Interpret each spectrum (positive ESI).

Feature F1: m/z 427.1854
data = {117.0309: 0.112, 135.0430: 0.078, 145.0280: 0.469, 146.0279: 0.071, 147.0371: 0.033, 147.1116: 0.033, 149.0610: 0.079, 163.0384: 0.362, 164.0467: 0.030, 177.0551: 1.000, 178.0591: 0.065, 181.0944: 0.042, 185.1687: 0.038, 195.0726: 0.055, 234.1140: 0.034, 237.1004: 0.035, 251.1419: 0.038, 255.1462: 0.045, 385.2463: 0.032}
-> C23H27N2O6+; most likely C23H26N2O6 as [M+H]+. No structure assigned. Observed at 247 s.

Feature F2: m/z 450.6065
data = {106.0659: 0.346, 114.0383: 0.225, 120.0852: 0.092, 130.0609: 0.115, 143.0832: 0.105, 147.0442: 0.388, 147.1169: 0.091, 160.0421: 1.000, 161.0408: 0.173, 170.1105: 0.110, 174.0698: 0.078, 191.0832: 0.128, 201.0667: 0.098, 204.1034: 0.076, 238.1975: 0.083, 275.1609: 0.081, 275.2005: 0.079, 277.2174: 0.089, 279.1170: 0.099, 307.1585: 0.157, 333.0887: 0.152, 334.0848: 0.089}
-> Fragments with one fitting formula: 147.1169 C11H15+. Formula: undetermined. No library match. Observed at 253 s.

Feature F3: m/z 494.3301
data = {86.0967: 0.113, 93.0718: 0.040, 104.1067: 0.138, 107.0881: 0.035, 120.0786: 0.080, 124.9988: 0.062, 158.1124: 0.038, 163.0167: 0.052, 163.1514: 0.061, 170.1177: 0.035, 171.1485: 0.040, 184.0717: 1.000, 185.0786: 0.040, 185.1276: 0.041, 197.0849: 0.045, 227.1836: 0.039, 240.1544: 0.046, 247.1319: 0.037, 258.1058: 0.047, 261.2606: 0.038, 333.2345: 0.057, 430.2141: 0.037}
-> Fragments with one fitting formula: 104.1067 C5H14NO+, 86.0967 C5H12N+. Formula: undetermined. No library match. Observed at 374 s.

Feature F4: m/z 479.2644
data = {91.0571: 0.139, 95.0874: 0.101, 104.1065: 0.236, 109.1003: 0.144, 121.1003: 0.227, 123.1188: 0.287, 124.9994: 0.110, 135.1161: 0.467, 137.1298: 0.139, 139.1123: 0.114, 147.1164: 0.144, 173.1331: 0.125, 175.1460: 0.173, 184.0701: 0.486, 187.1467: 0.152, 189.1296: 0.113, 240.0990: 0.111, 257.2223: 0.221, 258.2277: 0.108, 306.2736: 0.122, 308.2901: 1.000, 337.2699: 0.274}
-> Fragments with one fitting formula: 147.1164 C11H15+, 135.1161 C10H15+, 121.1003 C9H13+, 109.1003 C8H13+, 104.1065 C5H14NO+. Commonly read as 104.1065 (choline), though other structures fit. Formula: undetermined. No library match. Observed at 385 s.

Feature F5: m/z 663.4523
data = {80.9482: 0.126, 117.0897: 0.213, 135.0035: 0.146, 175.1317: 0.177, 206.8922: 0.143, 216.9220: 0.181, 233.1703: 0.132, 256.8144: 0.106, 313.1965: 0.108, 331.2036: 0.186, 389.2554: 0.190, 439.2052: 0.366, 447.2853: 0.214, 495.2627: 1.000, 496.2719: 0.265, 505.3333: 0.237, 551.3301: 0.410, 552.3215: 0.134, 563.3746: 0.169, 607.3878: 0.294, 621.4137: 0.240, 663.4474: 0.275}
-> [M+H]+ of C42H63O4P; a weak lead is Tris(2,4-di-tert-butylphenyl)phosphate, CC(C)(C)c1ccc(OP(=O)(Oc2ccc(C(C)(C)C)cc2C(C)(C)C)Oc2ccc(C(C)(C)C)cc2C(C)(C)C)c(C(C)(C)C)c1 or something close to it. Observed at 704 s.

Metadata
Source: Mus musculus
MS platform: maXis
Preparation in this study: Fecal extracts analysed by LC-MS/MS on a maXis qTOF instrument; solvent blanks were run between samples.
Material: feces
Method: maXis qTOF, LC-MS/MS
Time: week 1
Treatment: antibiotics (ampicillin, vancomycin, neomycin, metronidazole) and bile acid gavage
Project: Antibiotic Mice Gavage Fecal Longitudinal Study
